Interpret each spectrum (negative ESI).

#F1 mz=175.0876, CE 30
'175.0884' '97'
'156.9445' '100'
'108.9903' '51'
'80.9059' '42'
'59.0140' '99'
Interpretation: Best ion formula, uncertain: C10H11N2O-. The spectrum may be mixed. RT = 137 s

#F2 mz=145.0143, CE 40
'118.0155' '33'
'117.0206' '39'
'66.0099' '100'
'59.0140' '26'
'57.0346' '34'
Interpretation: Best ion formula, uncertain: C5H5O5-. The spectrum may be mixed. RT = 138 s

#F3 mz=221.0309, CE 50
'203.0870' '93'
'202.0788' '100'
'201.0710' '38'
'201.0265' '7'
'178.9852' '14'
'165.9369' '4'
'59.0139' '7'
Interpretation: Best ion formula, uncertain: C7H9O8-. Another ion of the same compound would help confirm this. Much of the strong signal is not assigned to this ion. The spectrum may be mixed. RT = 137 s

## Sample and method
Instrument: Thermo Orbitrap Exploris 120
Run type: pooled QC
Sample: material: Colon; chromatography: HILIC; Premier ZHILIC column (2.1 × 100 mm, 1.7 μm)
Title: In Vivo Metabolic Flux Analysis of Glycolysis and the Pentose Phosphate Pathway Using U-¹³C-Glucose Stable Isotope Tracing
